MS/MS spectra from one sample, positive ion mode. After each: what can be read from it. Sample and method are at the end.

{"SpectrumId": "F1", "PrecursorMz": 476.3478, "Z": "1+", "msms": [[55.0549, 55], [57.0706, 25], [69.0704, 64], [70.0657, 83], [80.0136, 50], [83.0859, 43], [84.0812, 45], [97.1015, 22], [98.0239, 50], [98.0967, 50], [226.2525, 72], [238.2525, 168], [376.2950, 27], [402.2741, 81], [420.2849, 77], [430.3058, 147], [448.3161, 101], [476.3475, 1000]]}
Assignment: Ion formula probably C27H46N3O4+. RT = 9.3 min.
Peak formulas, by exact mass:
  55.0549 C4H7+
  57.0706 C4H9+
  69.0704 C5H9+
  70.0657 C4H8N+
  80.0136 C4H2NO+
  83.0859 C6H11+
  84.0812 C5H10N+
  97.1015 C7H13+
  98.0239 C4H4NO2+
  98.0967 C6H12N+
  226.2525 C15H32N+
  238.2525 C16H32N+
  376.2950 C22H38N3O2+
  402.2741 C23H36N3O3+ (C4H10O lost)
  420.2849 C23H38N3O4+ (C4H8 lost)
  430.3058 C25H40N3O3+ (C2H6O lost)
  448.3161 C25H42N3O4+ (C2H4 lost)
  476.3475 C27H46N3O4+ precursor

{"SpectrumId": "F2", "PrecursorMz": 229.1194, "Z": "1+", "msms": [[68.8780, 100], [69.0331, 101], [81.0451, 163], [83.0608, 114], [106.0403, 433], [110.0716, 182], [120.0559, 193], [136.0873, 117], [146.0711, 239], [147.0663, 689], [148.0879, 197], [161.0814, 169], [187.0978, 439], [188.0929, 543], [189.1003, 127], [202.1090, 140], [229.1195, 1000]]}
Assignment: Ion formula probably C11H13N6+. RT = 10.6 min.
Peak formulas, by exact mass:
  81.0451 C4H5N2+
  83.0608 C4H7N2+
  106.0403 C5H4N3+
  110.0716 C5H8N3+
  120.0559 C6H6N3+
  136.0873 C7H10N3+ (C4H3N3 lost)
  146.0711 C8H8N3+ (C3H5N3 lost)
  147.0663 C7H7N4+ (C4H6N2 lost)
  148.0879 C8H10N3+ (C3H3N3 lost)
  161.0814 C8H9N4+ (C3H4N2 lost)
  187.0978 C10H11N4+ (CH2N2 lost)
  188.0929 C9H10N5+ (C2H3N lost)
  202.1090 C10H12N5+ (HCN lost)
  229.1195 C11H13N6+ precursor

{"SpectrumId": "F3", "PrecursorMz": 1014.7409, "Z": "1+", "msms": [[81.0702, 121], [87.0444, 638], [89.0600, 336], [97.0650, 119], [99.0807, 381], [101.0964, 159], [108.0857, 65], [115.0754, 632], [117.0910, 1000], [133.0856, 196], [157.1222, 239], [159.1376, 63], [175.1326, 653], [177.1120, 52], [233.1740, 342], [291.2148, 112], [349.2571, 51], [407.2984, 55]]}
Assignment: Small ions: 157.1222 C9H17O2+, 117.0910 C6H13O2+, 115.0754 C6H11O2+, 101.0964 C6H13O+, 99.0807 C6H11O+, 97.0650 C6H9O+, 89.0600 C4H9O2+, 87.0444 C4H7O2+, 81.0702 C6H9+. Possible markers: 89.0600 (polyethylene glycol unit). Formula: undetermined. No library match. RT = 10.2 min

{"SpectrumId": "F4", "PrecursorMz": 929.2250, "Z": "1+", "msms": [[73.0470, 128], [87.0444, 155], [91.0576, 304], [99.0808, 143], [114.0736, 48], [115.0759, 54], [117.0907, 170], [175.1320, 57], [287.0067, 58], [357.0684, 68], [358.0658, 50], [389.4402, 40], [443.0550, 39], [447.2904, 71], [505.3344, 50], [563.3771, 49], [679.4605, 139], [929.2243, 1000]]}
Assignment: Small ions: 115.0759 C6H11O2+, 99.0808 C6H11O+, 87.0444 C4H7O2+. Formula: undetermined. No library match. RT = 10.7 min

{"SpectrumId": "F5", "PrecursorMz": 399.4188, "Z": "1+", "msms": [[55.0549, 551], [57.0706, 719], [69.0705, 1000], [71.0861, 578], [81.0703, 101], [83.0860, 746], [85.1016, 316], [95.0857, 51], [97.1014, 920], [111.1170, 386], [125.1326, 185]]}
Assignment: C26H55O2+; most likely C26H54O2 as [M+H]+. No structure assigned. Class: Fatty Acyls. RT = 10.0 min.
Peak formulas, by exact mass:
  55.0549 C4H7+
  57.0706 C4H9+
  69.0705 C5H9+
  71.0861 C5H11+
  81.0703 C6H9+
  83.0860 C6H11+
  85.1016 C6H13+
  95.0857 C7H11+
  97.1014 C7H13+
  111.1170 C8H15+
  125.1326 C9H17+
Chance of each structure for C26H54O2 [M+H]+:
  hexacosane-1,14-diol, CCCCCCCCCCCCC(O)CCCCCCCCCCCCCO 0.07
  hexacosane-1,13-diol, CCCCCCCCCCCCCC(O)CCCCCCCCCCCCO 0.06
  hexacosane-1,7-diol, CCCCCCCCCCCCCCCCCCCC(O)CCCCCCO 0.05
  1,26-Hexacosanediol, OCCCCCCCCCCCCCCCCCCCCCCCCCCO 0.04
  hexacosane-1,10-diol, CCCCCCCCCCCCCCCCC(O)CCCCCCCCCO 0.04
  other 0.74

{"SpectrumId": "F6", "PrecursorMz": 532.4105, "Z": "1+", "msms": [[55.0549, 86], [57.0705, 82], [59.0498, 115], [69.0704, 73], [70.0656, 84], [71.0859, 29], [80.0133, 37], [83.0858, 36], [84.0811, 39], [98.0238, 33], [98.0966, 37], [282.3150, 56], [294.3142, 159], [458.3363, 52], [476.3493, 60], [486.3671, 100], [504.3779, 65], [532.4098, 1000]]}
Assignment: Losses from the precursor: C4H8 to 476.3493. Small ions: 98.0966 C6H12N+, 98.0238 C4H4NO2+, 84.0811 C5H10N+, 83.0858 C6H11+, 80.0133 C4H2NO+, 71.0859 C5H11+, 70.0656 C4H8N+, 69.0704 C5H9+, 59.0498 C3H7O+, 57.0705 C4H9+, 55.0549 C4H7+. Possible markers: 84.0811 (lysine or pipecolate immonium), 70.0656 (proline immonium). Formula: undetermined. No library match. RT = 9.8 min

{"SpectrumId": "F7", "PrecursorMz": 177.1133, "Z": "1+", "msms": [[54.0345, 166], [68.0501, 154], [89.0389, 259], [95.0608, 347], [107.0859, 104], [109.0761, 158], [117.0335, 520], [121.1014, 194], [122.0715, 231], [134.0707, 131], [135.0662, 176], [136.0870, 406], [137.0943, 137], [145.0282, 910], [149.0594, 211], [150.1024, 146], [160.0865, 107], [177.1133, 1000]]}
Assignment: The ion is C9H13N4+. RT = 10.0 min.
Peak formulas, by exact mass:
  54.0345 C3H4N+
  68.0501 C4H6N+
  89.0389 C7H5+ (C2H8N4 lost)
  95.0608 C5H7N2+ (C4H6N2 lost)
  109.0761 C6H9N2+ (C3H4N2 lost)
  122.0715 C6H8N3+ (C3H5N lost)
  134.0707 C7H8N3+ (C2H5N lost)
  135.0662 C6H7N4+ (C3H6 lost)
  136.0870 C7H10N3+ (C2H3N lost)
  137.0943 C7H11N3+•
  150.1024 C8H12N3+ (HCN lost)
  160.0865 C9H10N3+ (NH3 lost)
  177.1133 C9H13N4+ precursor

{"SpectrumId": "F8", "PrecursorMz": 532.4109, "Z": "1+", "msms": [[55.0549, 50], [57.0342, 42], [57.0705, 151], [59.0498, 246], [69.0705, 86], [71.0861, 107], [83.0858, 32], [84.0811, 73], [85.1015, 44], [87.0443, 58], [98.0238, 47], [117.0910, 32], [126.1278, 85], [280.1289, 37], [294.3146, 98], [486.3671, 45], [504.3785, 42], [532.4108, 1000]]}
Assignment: Formula candidates: C31H54N3O4+ (96% of fragment height). The first would be C31H53N3O4 as [M+H]+. Under C31H54N3O4+: peaks explained: 504.3785 C29H50N3O4+, 294.3146 C20H40N+, 280.1289 C13H18N3O4+, 126.1278 C8H16N+, 117.0910 C6H13O2+, 98.0238 C4H4NO2+, 87.0443 C4H7O2+, 85.1015 C6H13+, 84.0811 C5H10N+, 83.0858 C6H11+, 71.0861 C5H11+, 69.0705 C5H9+, 59.0498 C3H7O+, 57.0705 C4H9+, 57.0342 C3H5O+, 55.0549 C4H7+. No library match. RT = 9.4 min

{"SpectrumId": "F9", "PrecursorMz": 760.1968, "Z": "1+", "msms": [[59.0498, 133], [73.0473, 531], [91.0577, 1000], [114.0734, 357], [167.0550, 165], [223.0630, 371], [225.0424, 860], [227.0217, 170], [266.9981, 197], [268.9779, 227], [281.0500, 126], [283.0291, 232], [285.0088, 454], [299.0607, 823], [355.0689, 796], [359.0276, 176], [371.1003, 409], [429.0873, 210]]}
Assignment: Small ions: 59.0498 C3H7O+. Formula: undetermined. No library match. RT = 10.5 min

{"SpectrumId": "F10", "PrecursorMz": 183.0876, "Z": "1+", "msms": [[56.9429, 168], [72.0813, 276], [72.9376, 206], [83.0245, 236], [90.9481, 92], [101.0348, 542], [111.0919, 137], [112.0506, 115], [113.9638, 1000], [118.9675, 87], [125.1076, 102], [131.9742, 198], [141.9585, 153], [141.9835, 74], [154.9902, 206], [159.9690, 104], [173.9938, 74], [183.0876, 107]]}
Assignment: Small ions: 112.0506 C4H6N3O+, 111.0919 C6H11N2+, 101.0348 C3H5N2O2+, 83.0245 C3H3N2O+, 72.0813 C4H10N+. Formula: undetermined. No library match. RT = 10.7 min

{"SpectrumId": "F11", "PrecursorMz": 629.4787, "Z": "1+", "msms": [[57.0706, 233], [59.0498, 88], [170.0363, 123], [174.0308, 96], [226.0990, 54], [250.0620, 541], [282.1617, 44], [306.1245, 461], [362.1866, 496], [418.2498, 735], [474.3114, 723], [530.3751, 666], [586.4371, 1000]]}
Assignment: Small ions: 59.0498 C3H7O+, 57.0706 C4H9+. Formula: undetermined. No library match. RT = 10.5 min

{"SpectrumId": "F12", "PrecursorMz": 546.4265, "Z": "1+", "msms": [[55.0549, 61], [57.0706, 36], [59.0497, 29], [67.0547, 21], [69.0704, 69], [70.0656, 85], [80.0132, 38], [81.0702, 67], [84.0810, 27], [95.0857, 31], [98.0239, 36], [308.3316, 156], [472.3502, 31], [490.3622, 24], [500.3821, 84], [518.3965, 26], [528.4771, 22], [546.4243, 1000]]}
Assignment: Losses from the precursor: C2H4 to 518.3965. Small ions: 98.0239 C4H4NO2+, 95.0857 C7H11+, 84.0810 C5H10N+, 81.0702 C6H9+, 80.0132 C4H2NO+, 70.0656 C4H8N+, 69.0704 C5H9+, 67.0547 C5H7+, 59.0497 C3H7O+, 57.0706 C4H9+, 55.0549 C4H7+. Possible markers: 84.0810 (lysine or pipecolate immonium), 70.0656 (proline immonium). Formula: undetermined. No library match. RT = 9.9 min

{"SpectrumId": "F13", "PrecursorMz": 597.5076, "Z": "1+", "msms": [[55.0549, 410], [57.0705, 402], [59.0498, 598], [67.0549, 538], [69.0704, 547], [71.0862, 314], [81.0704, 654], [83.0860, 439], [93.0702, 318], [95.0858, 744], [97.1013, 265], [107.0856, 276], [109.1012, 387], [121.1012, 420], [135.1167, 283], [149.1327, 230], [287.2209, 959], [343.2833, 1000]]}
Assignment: Formula candidates: C36H69O6+ (100% of fragment height). The first would be C36H68O6 as [M+H]+. Under C36H69O6+: assigned ions: 343.2833 C20H39O4+, 287.2209 C16H31O4+, 149.1327 C11H17+, 135.1167 C10H15+, 121.1012 C9H13+, 109.1012 C8H13+, 107.0856 C8H11+, 97.1013 C7H13+, 95.0858 C7H11+, 93.0702 C7H9+, 83.0860 C6H11+, 81.0704 C6H9+, 71.0862 C5H11+, 69.0704 C5H9+, 67.0549 C5H7+, 59.0498 C3H7O+, 57.0705 C4H9+, 55.0549 C4H7+. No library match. RT = 10.0 min

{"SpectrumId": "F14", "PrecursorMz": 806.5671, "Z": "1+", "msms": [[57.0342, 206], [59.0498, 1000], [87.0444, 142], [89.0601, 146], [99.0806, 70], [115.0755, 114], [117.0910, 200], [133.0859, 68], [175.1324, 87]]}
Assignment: Small ions: 133.0859 C6H13O3+, 117.0910 C6H13O2+, 115.0755 C6H11O2+, 99.0806 C6H11O+, 89.0601 C4H9O2+, 87.0444 C4H7O2+, 59.0498 C3H7O+, 57.0342 C3H5O+. Formula: undetermined. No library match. RT = 10.3 min

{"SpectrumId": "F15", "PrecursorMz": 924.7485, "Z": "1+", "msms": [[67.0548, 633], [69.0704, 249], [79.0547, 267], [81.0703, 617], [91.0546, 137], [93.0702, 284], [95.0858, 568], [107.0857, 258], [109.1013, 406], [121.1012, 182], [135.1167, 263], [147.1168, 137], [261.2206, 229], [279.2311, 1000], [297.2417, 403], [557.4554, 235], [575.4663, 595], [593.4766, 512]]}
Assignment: Ion formula probably C54H102NO10+. RT = 9.5 min.
Peak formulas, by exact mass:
  67.0548 C5H7+
  69.0704 C5H9+
  79.0547 C6H7+
  81.0703 C6H9+
  91.0546 C7H7+
  93.0702 C7H9+
  95.0858 C7H11+
  107.0857 C8H11+
  109.1013 C8H13+
  121.1012 C9H13+
  135.1167 C10H15+
  147.1168 C11H15+
  261.2206 C18H29O+
  279.2311 C18H31O2+
  297.2417 C18H33O3+
  575.4663 C36H63O5+
  593.4766 C36H65O6+

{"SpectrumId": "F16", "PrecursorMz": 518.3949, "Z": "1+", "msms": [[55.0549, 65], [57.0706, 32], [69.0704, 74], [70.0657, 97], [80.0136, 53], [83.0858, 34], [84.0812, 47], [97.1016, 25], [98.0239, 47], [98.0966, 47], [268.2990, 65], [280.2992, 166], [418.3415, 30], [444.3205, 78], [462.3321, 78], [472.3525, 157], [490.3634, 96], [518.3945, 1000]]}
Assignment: C30H52N3O4+; most likely C30H51N3O4 as [M+H]+. No structure assigned. RT = 9.8 min.
Peak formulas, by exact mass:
  55.0549 C4H7+
  57.0706 C4H9+
  69.0704 C5H9+
  70.0657 C4H8N+
  80.0136 C4H2NO+
  83.0858 C6H11+
  84.0812 C5H10N+
  97.1016 C7H13+
  98.0239 C4H4NO2+
  98.0966 C6H12N+
  280.2992 C19H38N+
  418.3415 C25H44N3O2+
  462.3321 C26H44N3O4+ (C4H8 lost)
  472.3525 C28H46N3O3+ (C2H6O lost)
  490.3634 C28H48N3O4+ (C2H4 lost)
  518.3945 C30H52N3O4+ precursor

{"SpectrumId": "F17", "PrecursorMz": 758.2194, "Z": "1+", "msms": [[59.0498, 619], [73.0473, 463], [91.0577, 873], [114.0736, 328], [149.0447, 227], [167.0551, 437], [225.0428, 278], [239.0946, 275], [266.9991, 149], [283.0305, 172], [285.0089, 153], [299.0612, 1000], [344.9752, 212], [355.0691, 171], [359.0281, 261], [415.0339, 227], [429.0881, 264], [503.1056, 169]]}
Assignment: Small ions: 149.0447 C5H9O5+, 59.0498 C3H7O+. Formula: undetermined. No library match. RT = 10.6 min

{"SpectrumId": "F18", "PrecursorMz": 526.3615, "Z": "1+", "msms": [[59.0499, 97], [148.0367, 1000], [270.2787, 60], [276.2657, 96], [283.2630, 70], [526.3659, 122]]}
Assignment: C29H49N3NaO4+; most likely C29H49N3O4 as [M+Na]+. No structure assigned. This ion alone may not settle the call. RT = 9.4 min.
Peak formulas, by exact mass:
  59.0499 C3H7O+
  148.0367 C6H7NNaO2+
  270.2787 C17H36NO+
  283.2630 C18H35O2+
  526.3659 C29H49N3NaO4+ precursor

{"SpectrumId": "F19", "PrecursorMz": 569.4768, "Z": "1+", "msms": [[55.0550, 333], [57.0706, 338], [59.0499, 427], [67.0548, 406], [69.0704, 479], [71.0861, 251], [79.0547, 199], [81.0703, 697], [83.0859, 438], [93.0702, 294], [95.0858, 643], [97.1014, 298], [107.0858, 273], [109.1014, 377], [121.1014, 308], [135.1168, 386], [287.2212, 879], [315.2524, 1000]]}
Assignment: Formula candidates: C34H65O6+ (91% of fragment height). The first would be C34H64O6 as [M+H]+. Under C34H65O6+: fragments: 315.2524 C18H35O4+, 287.2212 C16H31O4+, 135.1168 C10H15+, 121.1014 C9H13+, 109.1014 C8H13+, 107.0858 C8H11+, 97.1014 C7H13+, 95.0858 C7H11+, 93.0702 C7H9+, 83.0859 C6H11+, 81.0703 C6H9+, 79.0547 C6H7+, 71.0861 C5H11+, 69.0704 C5H9+, 67.0548 C5H7+, 59.0499 C3H7O+, 57.0706 C4H9+, 55.0550 C4H7+. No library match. RT = 9.6 min

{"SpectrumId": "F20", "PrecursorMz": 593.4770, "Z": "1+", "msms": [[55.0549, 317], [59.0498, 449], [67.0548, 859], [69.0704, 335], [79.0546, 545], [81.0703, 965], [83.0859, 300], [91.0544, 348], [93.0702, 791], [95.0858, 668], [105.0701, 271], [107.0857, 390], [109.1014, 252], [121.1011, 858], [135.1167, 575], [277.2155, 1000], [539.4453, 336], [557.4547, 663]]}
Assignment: Ion formula probably C36H65O6+. This spectrum alone may not be enough to confirm it. RT = 9.4 min.
Peak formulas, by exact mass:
  55.0549 C4H7+
  59.0498 C3H7O+
  67.0548 C5H7+
  69.0704 C5H9+
  79.0546 C6H7+
  81.0703 C6H9+
  83.0859 C6H11+
  91.0544 C7H7+
  93.0702 C7H9+
  95.0858 C7H11+
  105.0701 C8H9+
  107.0857 C8H11+
  109.1014 C8H13+
  121.1011 C9H13+
  135.1167 C10H15+
  277.2155 C18H29O2+
  539.4453 C36H59O3+ (3 H2O lost)
  557.4547 C36H61O4+ (2 H2O lost)

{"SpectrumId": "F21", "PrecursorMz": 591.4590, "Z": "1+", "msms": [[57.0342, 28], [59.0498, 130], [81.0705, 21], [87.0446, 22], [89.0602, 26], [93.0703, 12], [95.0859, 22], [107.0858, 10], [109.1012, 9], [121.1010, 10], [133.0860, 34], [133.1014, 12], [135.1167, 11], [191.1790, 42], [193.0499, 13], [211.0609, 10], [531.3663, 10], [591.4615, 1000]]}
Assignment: Small ions: 135.1167 C10H15+, 133.1014 C10H13+, 133.0860 C6H13O3+, 121.1010 C9H13+, 109.1012 C8H13+, 107.0858 C8H11+, 95.0859 C7H11+, 93.0703 C7H9+, 89.0602 C4H9O2+, 87.0446 C4H7O2+, 81.0705 C6H9+, 59.0498 C3H7O+. Possible markers: 133.0860 (polyethylene glycol unit), 89.0602 (polyethylene glycol unit). Formula: undetermined. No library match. RT = 9.6 min

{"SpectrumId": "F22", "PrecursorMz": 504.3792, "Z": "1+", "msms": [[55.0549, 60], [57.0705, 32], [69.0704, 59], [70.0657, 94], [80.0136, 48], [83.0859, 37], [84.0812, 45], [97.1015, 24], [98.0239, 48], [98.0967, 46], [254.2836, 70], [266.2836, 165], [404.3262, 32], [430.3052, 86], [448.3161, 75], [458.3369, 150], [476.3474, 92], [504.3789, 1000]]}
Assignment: C29H50N3O4+; most likely C29H49N3O4 as [M+H]+. No structure assigned. RT = 9.6 min.
Peak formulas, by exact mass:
  55.0549 C4H7+
  57.0705 C4H9+
  69.0704 C5H9+
  70.0657 C4H8N+
  80.0136 C4H2NO+
  83.0859 C6H11+
  84.0812 C5H10N+
  97.1015 C7H13+
  98.0239 C4H4NO2+
  98.0967 C6H12N+
  254.2836 C17H36N+
  266.2836 C18H36N+
  404.3262 C24H42N3O2+
  430.3052 C25H40N3O3+ (C4H10O lost)
  448.3161 C25H42N3O4+ (C4H8 lost)
  458.3369 C27H44N3O3+ (C2H6O lost)
  476.3474 C27H46N3O4+ (C2H4 lost)
  504.3789 C29H50N3O4+ precursor

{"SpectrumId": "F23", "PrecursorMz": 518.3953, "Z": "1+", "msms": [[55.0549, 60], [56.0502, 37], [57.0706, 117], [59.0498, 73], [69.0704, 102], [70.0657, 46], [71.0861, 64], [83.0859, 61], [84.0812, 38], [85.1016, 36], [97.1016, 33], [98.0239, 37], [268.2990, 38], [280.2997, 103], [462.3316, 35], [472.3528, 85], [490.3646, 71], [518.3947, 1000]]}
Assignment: C30H52N3O4+; most likely C30H51N3O4 as [M+H]+. No structure assigned. RT = 9.4 min.
Peak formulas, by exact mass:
  55.0549 C4H7+
  56.0502 C3H6N+
  57.0706 C4H9+
  59.0498 C3H7O+
  69.0704 C5H9+
  70.0657 C4H8N+
  71.0861 C5H11+
  83.0859 C6H11+
  84.0812 C5H10N+
  85.1016 C6H13+
  97.1016 C7H13+
  98.0239 C4H4NO2+
  280.2997 C19H38N+
  462.3316 C26H44N3O4+ (C4H8 lost)
  472.3528 C28H46N3O3+ (C2H6O lost)
  490.3646 C28H48N3O4+ (C2H4 lost)
  518.3947 C30H52N3O4+ precursor

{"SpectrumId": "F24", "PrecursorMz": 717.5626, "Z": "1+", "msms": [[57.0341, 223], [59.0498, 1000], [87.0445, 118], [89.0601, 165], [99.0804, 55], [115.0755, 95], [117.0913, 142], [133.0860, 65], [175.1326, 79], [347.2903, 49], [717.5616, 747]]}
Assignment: Small ions: 133.0860 C6H13O3+, 117.0913 C6H13O2+, 115.0755 C6H11O2+, 99.0804 C6H11O+, 89.0601 C4H9O2+, 87.0445 C4H7O2+, 59.0498 C3H7O+, 57.0341 C3H5O+. Possible markers: 89.0601 (polyethylene glycol unit). Formula: undetermined. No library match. RT = 10.6 min

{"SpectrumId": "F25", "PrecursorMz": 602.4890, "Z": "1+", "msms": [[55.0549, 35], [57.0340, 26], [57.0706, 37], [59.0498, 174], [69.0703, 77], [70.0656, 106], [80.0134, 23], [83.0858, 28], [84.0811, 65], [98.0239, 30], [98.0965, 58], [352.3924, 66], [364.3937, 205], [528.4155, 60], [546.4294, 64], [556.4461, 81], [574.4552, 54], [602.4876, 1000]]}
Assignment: Ion formula probably C36H64N3O4+. RT = 10.7 min.
Peak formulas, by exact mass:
  55.0549 C4H7+
  57.0340 C3H5O+
  57.0706 C4H9+
  59.0498 C3H7O+
  69.0703 C5H9+
  70.0656 C4H8N+
  80.0134 C4H2NO+
  83.0858 C6H11+
  84.0811 C5H10N+
  98.0239 C4H4NO2+
  98.0965 C6H12N+
  364.3937 C25H50N+
  528.4155 C32H54N3O3+ (C4H10O lost)
  556.4461 C34H58N3O3+ (C2H6O lost)
  602.4876 C36H64N3O4+ precursor

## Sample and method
Instrument: Q Exactive Plus
This injection: material: backyard soil; method: C18 reverse phase, positive mode, Q Exactive Plus; state: CA; extract: methanol/dichloromethane/ethyl acetate/acetonitrile 1:1:1:1; setting: city: Ladera Ranch
Project: Universtiy of Oklahoma USA soils 2019
Keywords: soil, citizen science
Repository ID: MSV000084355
